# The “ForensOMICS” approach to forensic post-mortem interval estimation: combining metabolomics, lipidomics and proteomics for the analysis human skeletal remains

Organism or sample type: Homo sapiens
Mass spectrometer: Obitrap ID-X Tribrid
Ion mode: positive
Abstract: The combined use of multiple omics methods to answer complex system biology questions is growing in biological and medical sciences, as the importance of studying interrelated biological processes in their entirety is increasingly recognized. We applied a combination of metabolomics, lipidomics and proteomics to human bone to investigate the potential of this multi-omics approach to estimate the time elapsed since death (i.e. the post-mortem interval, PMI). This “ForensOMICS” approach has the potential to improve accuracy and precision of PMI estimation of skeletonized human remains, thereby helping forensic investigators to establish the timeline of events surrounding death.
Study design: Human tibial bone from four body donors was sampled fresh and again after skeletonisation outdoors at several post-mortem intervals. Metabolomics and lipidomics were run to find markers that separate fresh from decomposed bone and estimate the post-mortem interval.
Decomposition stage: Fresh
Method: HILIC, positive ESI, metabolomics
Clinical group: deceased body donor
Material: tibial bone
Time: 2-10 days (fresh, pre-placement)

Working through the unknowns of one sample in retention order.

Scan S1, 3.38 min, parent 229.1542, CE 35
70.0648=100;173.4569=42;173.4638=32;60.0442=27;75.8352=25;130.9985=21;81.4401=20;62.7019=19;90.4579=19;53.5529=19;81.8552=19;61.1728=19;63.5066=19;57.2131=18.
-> Best ion formula, uncertain: C11H21N2O3+. Much of the strong signal is not assigned to this ion. The spectrum may be mixed.

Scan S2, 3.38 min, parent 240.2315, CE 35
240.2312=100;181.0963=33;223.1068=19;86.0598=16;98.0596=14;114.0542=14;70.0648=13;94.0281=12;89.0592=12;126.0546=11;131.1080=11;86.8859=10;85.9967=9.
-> Best ion formula, uncertain: C15H30NO+. A better scan would help confirm this. The spectrum may be mixed.

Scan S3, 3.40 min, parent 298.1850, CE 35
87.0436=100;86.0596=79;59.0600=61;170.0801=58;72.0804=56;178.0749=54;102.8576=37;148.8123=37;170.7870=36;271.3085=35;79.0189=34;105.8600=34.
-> Composition C12H28NO7+; not identified further. A better scan would help confirm this.

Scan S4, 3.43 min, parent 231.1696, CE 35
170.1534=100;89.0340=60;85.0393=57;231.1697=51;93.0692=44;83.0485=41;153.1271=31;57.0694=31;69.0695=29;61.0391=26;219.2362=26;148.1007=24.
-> Best ion formula, uncertain: C11H23N2O3+. Estimated probability 0.86. The spectrum may be mixed.
Assigned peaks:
- m/z 231.1697 C11H23N2O3+ precursor
- m/z 170.1534 C10H20NO+ (loss of CH3NO2)
- m/z 153.1271 C10H17O+ (loss of CH6N2O2)
- m/z 93.0692 C7H9+
- m/z 89.0340 C2H5N2O2+
- m/z 85.0393 C3H5N2O+
- m/z 83.0485 C5H7O+
- m/z 69.0695 C5H9+
- m/z 57.0694 C4H9+
Candidates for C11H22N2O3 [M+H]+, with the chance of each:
- 0.12 CCCC(C)CC(CNC(N)=O)CC(=O)O (in silico)
- 0.88 something else

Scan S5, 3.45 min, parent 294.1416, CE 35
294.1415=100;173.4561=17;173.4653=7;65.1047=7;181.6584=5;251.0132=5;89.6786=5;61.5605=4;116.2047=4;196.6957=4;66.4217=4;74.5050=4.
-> Composition C12H21N3NaO4+; not identified further. Another ion of the same compound would help confirm this.

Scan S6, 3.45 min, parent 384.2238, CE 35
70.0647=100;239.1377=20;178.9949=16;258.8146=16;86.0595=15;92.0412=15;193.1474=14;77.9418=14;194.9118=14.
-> Not annotated. The spectrum may be mixed.

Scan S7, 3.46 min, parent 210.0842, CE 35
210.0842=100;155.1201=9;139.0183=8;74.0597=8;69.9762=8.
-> Composition C7H13N3NaO3+; not identified further. Another ion of the same compound would help confirm this.

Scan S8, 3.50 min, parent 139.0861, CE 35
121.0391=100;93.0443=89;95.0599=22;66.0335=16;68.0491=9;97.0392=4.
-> Ion C7H11N2O+, likely [M+H]+ of C7H10N2O; structure open. Estimated probability 0.78. The spectrum may be mixed.
Assigned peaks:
- m/z 97.0392 C4H5N2O+ (loss of C3H6)
- m/z 95.0599 C5H7N2+ (loss of C2H4O)
- m/z 93.0443 C5H5N2+ (loss of C2H6O)
- m/z 68.0491 C4H6N+ (loss of C3H5NO)
- m/z 66.0335 C4H4N+ (loss of C3H7NO)

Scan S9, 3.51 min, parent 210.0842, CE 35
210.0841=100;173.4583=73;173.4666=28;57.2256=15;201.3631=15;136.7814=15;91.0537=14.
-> Composition C7H13N3NaO3+; not identified further. Another ion of the same compound would help confirm this. Much of the strong signal is not assigned to this ion.

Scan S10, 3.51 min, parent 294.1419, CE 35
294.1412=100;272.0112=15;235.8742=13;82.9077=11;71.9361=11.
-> Composition C12H21N3NaO4+; not identified further. Another ion of the same compound would help confirm this.

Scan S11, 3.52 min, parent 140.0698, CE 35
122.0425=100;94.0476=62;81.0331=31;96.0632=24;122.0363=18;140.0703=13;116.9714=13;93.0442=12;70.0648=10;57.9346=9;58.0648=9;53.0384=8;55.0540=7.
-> Best ion formula, uncertain: C7H10NO2+. Much of the strong signal is not assigned to this ion. The spectrum may be mixed.

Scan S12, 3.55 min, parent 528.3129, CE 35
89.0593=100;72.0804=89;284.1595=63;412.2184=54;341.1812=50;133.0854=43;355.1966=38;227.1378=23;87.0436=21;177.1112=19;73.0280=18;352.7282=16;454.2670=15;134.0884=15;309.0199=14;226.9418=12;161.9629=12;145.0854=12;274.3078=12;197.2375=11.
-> Not annotated. The spectrum may be mixed.

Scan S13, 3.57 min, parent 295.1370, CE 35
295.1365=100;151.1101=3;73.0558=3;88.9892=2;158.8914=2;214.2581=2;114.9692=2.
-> Composition C11H20N4NaO4+; not identified further. Another ion of the same compound would help confirm this.

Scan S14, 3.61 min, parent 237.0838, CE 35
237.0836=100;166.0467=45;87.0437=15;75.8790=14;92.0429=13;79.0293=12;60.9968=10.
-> Best ion formula, uncertain: C9H14N2NaO4+. A better scan would help confirm this. Estimated probability 0.82.
Assigned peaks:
- m/z 237.0836 C9H14N2NaO4+ precursor
- m/z 166.0467 C6H9NNaO3+ (loss of C3H5NO)
- m/z 87.0437 C4H7O2+
- m/z 79.0293 C4H3N2+

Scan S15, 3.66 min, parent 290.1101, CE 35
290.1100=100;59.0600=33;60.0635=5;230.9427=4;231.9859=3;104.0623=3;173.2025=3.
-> Ion C12H17N3NaO4+, likely [M+Na]+ of C12H17N3O4; structure open. Another ion of the same compound would help confirm this. Estimated probability 0.89.
Assigned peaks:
- m/z 290.1100 C12H17N3NaO4+ precursor
- m/z 104.0623 C8H8+•
- m/z 59.0600 C2H7N2+

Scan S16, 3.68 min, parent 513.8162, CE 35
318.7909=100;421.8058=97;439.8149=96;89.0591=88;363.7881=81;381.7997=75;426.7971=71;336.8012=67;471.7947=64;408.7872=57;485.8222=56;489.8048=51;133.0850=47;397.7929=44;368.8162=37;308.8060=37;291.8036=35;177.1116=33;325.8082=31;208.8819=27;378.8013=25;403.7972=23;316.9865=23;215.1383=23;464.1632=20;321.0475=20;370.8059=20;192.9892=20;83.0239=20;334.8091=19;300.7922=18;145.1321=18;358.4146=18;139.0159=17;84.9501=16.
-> Reads as inorganic or metal-containing ion. Estimated probability 0.80.
